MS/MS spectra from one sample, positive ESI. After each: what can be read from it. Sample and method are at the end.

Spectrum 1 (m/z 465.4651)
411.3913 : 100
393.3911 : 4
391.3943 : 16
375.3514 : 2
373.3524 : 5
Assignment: Best ion formula, uncertain: C31H61O2+. This ion alone may not settle the call. Some main peaks are unassigned, so the spectrum may be mixed. RT 3744 s.

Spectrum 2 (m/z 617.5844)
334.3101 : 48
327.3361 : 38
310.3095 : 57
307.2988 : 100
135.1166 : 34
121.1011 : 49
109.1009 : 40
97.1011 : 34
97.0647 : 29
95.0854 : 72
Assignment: Low-mass fragments fit 135.1166 C10H15+, 121.1011 C9H13+, 109.1009 C8H13+, 97.1011 C7H13+, 97.0647 C6H9O+, 95.0854 C7H11+. RT 3740 s.

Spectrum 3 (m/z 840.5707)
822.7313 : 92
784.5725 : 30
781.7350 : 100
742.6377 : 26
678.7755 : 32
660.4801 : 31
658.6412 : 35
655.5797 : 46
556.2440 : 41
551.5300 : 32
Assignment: Best ion formula, uncertain: C46H83NO10P+. RT 3777 s.

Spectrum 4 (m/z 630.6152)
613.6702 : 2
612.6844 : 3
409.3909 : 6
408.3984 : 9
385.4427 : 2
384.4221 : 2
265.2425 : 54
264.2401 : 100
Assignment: Best ion formula, uncertain: C42H80NO2+. A better scan would help confirm this. RT 3767 s.

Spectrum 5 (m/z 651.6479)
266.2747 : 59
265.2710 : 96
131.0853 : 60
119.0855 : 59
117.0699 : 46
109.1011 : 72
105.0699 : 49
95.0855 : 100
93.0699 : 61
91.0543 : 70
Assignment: Low-mass fragments fit 131.0853 C10H11+, 119.0855 C9H11+, 117.0699 C9H9+, 109.1011 C8H13+, 105.0699 C8H9+, 95.0855 C7H11+, 93.0699 C7H9+, 91.0543 C7H7+. RT 3774 s.

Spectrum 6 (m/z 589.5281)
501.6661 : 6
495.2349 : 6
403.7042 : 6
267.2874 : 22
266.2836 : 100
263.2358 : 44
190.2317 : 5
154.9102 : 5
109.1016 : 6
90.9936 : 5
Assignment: Best ion formula, uncertain: C37H69N2O3+. This ion alone may not settle the call. RT 3708 s.
Peaks: 109.1016 C8H13+; 263.2358 C18H31O+; 266.2836 C18H36N+

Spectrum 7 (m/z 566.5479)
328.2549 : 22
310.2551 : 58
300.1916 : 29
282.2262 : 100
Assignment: Composition C36H72NO3+; not identified further. A better scan would help confirm this. Some main peaks are unassigned, so the spectrum may be mixed. RT 3689 s.

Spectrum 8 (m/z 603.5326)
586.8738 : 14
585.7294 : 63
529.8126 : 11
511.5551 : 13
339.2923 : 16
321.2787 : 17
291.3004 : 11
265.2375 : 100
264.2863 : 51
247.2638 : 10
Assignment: Best ion formula, uncertain: C39H71O4+. RT 3692 s.

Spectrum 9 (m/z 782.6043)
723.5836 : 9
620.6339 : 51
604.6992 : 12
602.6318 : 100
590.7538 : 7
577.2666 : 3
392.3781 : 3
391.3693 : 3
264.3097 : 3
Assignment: Best ion formula, uncertain: C45H85NO7P+. A better scan would help confirm this. RT 3680 s.

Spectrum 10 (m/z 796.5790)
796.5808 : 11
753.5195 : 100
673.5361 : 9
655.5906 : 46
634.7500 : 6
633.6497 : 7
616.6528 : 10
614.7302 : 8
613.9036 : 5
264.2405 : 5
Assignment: Best ion formula, uncertain: C43H84NNaO8P+. A better scan would help confirm this. Some main peaks are unassigned, so the spectrum may be mixed. RT 3642 s.

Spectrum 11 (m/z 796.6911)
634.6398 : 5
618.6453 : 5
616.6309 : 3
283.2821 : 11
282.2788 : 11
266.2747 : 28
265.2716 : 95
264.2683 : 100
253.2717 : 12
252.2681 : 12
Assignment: Best ion formula, uncertain: C48H92NO7+. The selected precursor is its M+2 isotope peak. RT 3795 s.

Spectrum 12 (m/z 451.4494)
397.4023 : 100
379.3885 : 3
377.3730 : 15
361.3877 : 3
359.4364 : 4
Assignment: Best ion formula, uncertain: C30H59O2+. This ion alone may not settle the call. RT 3654 s.
Peaks: 397.4023 C26H53O2+ loss of C4H6

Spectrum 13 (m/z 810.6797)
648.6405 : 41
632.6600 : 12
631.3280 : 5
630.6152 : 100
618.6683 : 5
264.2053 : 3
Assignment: Best ion formula, uncertain: C48H92NO8+. Likely class: Sphingolipids. RT 3785 s.
Peaks: 630.6152 C42H80NO2+ loss of C6H12O6

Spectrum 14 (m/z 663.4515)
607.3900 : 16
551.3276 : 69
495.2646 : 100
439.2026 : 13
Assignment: Likely Tris(2,4-di-tert-butylphenyl)phosphate, CC(C)(C)c1ccc(OP(=O)(Oc2ccc(C(C)(C)C)cc2C(C)(C)C)Oc2ccc(C(C)(C)C)cc2C(C)(C)C)c(C(C)(C)C)c1 (C42H63O4P, [M+H]+). Likely class: Organic phosphoric acids and derivatives. RT 3730 s.
Peaks: 439.2026 C26H32O4P+; 495.2646 C30H40O4P+ loss of C12H24; 551.3276 C34H48O4P+ loss of C8H16; 607.3900 C38H56O4P+ loss of C4H8
Structure candidates for C42H63O4P [M+H]+, most likely first: 80% Tris(2,4-di-tert-butylphenyl)phosphate, CC(C)(C)c1ccc(OP(=O)(Oc2ccc(C(C)(C)C)cc2C(C)(C)C)Oc2ccc(C(C)(C)C)cc2C(C)(C)C)c(C(C)(C)C)c1; 4% tris(3,5-ditert-butylphenyl) phosphate, CC(C)(C)c1cc(OP(=O)(Oc2cc(C(C)(C)C)cc(C(C)(C)C)c2)Oc2cc(C(C)(C)C)cc(C(C)(C)C)c2)cc(C(C)(C)C)c1; 16% other

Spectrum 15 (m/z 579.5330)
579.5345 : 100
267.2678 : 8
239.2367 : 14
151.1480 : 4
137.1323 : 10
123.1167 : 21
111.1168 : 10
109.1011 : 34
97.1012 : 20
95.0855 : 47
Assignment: Best ion formula, uncertain: C37H71O4+. RT 3788 s.
Peaks: 95.0855 C7H11+; 97.1012 C7H13+; 109.1011 C8H13+; 111.1168 C8H15+; 123.1167 C9H15+; 137.1323 C10H17+; 151.1480 C11H19+; 239.2367 C16H31O+; 267.2678 C18H35O+; 579.5345 C37H71O4+ (precursor)

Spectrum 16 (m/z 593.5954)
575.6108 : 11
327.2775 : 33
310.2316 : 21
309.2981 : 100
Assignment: Best ion formula, uncertain: C38H77N2O2+. A better scan would help confirm this. Some main peaks are unassigned, so the spectrum may be mixed. RT 3751 s.

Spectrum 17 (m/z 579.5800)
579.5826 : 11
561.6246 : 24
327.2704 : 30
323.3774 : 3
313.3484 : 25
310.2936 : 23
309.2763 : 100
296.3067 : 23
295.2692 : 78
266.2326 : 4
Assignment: Composition C37H75N2O2+; not identified further. A better scan would help confirm this. RT 3653 s.

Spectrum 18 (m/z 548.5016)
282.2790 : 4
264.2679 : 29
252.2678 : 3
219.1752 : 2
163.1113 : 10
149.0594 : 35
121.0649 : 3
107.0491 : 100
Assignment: Best ion formula, uncertain: C35H66NO3+. RT 3705 s.
Peaks: 107.0491 C7H7O+; 149.0594 C9H9O2+; 163.1113 C11H15O+; 264.2679 C18H34N+; 282.2790 C18H36NO+

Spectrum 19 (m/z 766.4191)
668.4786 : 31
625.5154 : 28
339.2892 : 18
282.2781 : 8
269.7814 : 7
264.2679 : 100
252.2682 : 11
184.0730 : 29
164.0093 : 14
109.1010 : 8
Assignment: Low-mass fragments fit 109.1010 C8H13+. RT 3718 s.

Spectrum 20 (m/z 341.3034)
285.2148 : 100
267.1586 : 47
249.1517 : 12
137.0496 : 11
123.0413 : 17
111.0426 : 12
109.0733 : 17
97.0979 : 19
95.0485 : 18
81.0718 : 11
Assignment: Composition C21H41O3+; not identified further. A better scan would help confirm this. Some main peaks are unassigned, so the spectrum may be mixed. RT 3683 s.

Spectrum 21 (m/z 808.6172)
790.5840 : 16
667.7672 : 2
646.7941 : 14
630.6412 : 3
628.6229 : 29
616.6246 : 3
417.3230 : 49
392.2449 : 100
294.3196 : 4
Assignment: Composition C47H87NO7P+; not identified further. A better scan would help confirm this. RT 3686 s.

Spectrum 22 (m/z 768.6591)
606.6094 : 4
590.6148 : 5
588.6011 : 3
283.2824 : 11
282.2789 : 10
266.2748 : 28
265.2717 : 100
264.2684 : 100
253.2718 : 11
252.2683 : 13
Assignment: Best ion formula, uncertain: C46H88NO7+. The selected precursor is its M+2 isotope peak. RT 3665 s.

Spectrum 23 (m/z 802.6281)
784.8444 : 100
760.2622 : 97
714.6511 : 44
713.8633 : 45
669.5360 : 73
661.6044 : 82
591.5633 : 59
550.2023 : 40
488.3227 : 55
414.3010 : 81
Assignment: Best ion formula, uncertain: C45H89NO8P+. RT 3780 s.

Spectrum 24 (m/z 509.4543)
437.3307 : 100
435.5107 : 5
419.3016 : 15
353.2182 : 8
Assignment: Best ion formula, uncertain: C32H61O4+. A better scan would help confirm this. Some main peaks are unassigned, so the spectrum may be mixed. RT 3719 s.

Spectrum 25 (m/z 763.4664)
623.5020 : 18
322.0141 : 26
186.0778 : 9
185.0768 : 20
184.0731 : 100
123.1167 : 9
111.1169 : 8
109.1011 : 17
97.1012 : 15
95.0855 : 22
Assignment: Low-mass fragments fit 123.1167 C9H15+, 111.1169 C8H15+, 109.1011 C8H13+, 97.1012 C7H13+, 95.0855 C7H11+. RT 3794 s.

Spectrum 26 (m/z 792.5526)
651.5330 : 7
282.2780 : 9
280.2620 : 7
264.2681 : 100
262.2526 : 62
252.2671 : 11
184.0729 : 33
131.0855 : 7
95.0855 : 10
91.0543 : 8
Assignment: Best ion formula, uncertain: C45H79NO8P+. A better scan would help confirm this. RT 3724 s.
Peaks: 91.0543 C7H7+; 95.0855 C7H11+; 131.0855 C10H11+; 184.0729 C5H15NO4P+; 262.2526 C18H32N+; 264.2681 C18H34N+; 280.2620 C18H34NO+; 282.2780 C18H36NO+; 651.5330 C43H71O4+ loss of C2H8NO4P

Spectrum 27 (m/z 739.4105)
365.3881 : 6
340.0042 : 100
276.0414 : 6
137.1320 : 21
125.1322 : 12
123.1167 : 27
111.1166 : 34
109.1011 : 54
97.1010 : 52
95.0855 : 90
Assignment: Low-mass fragments fit 137.1320 C10H17+, 125.1322 C9H17+, 123.1167 C9H15+, 111.1166 C8H15+, 109.1011 C8H13+, 97.1010 C7H13+, 95.0855 C7H11+. RT 3787 s.

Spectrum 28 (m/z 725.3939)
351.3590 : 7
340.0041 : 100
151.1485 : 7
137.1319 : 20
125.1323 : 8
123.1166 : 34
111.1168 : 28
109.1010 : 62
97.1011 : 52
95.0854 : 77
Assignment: Low-mass fragments fit 151.1485 C11H19+, 137.1319 C10H17+, 125.1323 C9H17+, 123.1166 C9H15+, 111.1168 C8H15+, 109.1010 C8H13+, 97.1011 C7H13+, 95.0854 C7H11+. RT 3704 s.

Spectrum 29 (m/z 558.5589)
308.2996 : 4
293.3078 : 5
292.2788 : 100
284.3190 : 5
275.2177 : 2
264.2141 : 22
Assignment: Composition C38H72NO+; not identified further. A better scan would help confirm this. RT 3677 s.

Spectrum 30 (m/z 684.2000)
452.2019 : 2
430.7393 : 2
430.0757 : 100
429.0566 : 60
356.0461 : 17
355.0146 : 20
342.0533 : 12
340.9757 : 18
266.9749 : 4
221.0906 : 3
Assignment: Reads as siloxane background ion. A better scan would help confirm this. RT 3664 s.

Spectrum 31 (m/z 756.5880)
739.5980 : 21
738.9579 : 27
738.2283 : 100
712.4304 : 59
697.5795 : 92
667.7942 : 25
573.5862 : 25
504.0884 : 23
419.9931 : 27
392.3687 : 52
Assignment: Composition C43H83NO7P+; not identified further. A better scan would help confirm this. RT 3644 s.

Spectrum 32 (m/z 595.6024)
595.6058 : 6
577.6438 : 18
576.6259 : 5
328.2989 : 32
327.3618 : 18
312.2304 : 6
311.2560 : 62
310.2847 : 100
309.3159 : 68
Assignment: Best ion formula, uncertain: C38H77N2O2+. The selected precursor is its M+2 isotope peak. RT 3759 s.

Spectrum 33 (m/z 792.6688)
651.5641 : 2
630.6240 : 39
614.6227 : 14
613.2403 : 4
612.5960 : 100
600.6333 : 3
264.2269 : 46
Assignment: Composition C48H90NO7+; not identified further. A better scan would help confirm this. RT 3645 s.

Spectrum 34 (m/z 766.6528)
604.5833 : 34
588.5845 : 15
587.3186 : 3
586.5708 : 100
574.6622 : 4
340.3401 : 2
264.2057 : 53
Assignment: Best ion formula, uncertain: C46H88NO7+. A better scan would help confirm this. RT 3655 s.

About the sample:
Organism: Mus musculus
MS platform: LTQ Orbitrap Velos
Preparation in this study: MPLEx chloroform/methanol extraction of homogenized cortex, lipid phase analysed by reversed-phase LC-MS/MS (C18 HSS T3 150 mm column), positive mode, LTQ Orbitrap Velos.
Material: brain cortex
Method: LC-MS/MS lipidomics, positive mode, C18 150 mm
Extract: MPLEx chloroform/methanol, lipid phase
Strain: C57BL/6J
Treatment: mock (PBS)
Time: 1 days
Dataset: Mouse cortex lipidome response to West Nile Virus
